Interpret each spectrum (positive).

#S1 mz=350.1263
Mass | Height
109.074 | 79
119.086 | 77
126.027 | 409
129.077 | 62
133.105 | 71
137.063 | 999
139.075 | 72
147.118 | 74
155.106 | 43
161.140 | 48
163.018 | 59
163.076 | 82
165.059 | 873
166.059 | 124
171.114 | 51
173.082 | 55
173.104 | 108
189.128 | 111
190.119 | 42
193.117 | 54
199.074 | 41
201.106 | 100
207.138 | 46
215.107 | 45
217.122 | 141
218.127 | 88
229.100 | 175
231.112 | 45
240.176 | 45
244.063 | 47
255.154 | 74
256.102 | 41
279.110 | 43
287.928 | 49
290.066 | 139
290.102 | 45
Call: By mass alone: 147.118 C11H15+, 119.086 C9H11+. Formula: undetermined. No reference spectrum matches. Eluted at 3.1 min.

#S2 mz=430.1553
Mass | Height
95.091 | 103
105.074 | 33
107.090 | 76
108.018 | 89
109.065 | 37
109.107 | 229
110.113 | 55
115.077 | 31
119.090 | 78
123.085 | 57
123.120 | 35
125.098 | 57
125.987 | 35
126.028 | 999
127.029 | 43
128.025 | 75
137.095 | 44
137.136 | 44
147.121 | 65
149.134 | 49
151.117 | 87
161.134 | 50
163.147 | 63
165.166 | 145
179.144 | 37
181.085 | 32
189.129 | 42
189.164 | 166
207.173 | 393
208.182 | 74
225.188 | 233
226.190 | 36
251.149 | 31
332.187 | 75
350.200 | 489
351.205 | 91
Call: Mass differences fit SO3 to 350.200. By mass alone: 108.018 C4H2N3O+. Formula: undetermined. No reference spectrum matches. Eluted at 3.6 min.

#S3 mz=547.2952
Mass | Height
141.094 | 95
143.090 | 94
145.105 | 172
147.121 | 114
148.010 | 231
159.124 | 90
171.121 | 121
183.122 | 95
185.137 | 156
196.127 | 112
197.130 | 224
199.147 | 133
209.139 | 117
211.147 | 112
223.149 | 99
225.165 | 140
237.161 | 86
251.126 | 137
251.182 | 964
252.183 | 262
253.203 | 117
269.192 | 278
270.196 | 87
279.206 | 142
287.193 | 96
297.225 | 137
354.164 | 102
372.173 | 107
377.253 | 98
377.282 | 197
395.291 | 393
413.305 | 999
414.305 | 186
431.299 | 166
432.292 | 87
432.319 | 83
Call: Best ion formula, uncertain: C27H47O9S+. Eluted at 3.7 min.

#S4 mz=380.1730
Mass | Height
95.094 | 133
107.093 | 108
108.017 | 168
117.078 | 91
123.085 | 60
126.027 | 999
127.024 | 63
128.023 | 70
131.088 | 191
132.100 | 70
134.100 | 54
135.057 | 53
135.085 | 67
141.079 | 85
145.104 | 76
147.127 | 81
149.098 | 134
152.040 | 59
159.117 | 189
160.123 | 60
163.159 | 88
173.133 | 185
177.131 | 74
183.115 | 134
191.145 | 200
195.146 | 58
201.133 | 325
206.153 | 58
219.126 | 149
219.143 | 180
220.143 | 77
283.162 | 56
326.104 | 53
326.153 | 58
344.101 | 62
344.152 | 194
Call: Best ion formula, uncertain: C16H30NO7S+. Eluted at 3.7 min.

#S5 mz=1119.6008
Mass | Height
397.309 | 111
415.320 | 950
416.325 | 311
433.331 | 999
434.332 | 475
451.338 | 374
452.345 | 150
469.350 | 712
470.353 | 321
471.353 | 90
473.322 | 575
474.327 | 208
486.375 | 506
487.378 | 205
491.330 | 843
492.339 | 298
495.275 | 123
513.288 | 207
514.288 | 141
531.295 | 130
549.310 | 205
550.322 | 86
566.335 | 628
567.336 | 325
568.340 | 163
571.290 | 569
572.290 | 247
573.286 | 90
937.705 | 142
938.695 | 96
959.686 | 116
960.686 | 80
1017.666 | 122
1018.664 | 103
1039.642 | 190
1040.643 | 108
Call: Best ion formula, uncertain: C54H96NaO18S2+. Likely class: Steroids and steroid derivatives. Eluted at 4.4 min.
Annotated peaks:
- 1039.642: C54H96NaO15S+ (loss of SO3)

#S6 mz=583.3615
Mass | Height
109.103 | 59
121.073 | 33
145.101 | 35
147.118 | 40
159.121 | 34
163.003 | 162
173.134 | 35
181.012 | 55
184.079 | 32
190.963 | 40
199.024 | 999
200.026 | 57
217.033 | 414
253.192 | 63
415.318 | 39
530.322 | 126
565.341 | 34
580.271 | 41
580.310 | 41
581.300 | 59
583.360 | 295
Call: Best ion formula, uncertain: C33H52NaO7+. Eluted at 5.3 min.
Annotated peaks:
- 147.118: C11H15+
- 181.012: C6H6NaO5+
- 199.024: C8H7O6+
- 583.360: C33H52NaO7+ (precursor)
Ranked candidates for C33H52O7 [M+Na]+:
- Vitamin D3 glucosiduronate, C=C1CCC(OC2OC(C(=O)O)C(O)C(O)C2O)CC1=CC=C1CCCC2(C)C1CCC2C(C)CCCC(C)C (0.16)
- CC(C)=CCCC(C)C1CCC2C3CC=C4CC(OC5OC(C(=O)O)C(O)C(O)C5O)CCC4(C)C3CCC12C (in silico) (0.04)
- other (0.80)

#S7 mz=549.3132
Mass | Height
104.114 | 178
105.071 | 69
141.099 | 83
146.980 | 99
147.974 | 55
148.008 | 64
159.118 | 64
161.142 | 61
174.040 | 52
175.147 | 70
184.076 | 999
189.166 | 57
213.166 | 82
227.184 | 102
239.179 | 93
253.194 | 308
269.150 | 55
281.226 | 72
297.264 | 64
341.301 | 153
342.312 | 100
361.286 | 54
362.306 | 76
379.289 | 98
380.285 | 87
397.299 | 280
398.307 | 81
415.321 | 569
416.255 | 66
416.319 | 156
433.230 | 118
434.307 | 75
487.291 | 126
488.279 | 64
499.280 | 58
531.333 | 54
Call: By mass alone: 159.118 C12H15+, 105.071 C8H9+. Formula: undetermined. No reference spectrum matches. Eluted at 6.3 min.

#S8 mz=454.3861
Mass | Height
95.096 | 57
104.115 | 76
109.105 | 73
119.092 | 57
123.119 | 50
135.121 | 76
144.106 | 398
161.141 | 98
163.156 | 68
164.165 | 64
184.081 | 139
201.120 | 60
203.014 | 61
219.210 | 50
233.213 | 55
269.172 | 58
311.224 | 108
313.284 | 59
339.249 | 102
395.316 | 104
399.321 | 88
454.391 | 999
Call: Best ion formula, uncertain: C27H52NO4+. This scan alone may not settle the call. Eluted at 6.4 min.

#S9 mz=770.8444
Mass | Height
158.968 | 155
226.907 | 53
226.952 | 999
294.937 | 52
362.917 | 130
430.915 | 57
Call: Likely salt cluster ion: C11H7O18F6Na10+. Eluted at 11.5 min.

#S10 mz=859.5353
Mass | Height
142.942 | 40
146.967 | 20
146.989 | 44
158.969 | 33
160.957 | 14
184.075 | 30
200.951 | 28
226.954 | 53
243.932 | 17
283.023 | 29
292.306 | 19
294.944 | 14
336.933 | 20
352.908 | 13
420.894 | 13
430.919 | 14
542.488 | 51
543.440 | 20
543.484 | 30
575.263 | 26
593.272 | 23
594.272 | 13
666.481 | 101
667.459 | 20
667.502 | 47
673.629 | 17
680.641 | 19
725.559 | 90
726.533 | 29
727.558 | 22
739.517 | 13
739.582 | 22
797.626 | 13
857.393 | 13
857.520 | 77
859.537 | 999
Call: Best ion formula, uncertain: C43H80NaO15+. This spectrum alone may not be enough to confirm it. Eluted at 12.2 min.

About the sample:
Source given for the study: animalia
Acquired on: maXis
Preparation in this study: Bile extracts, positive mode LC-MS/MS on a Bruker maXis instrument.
Material: bile
Method: positive mode LC-MS/MS, maXis
Project: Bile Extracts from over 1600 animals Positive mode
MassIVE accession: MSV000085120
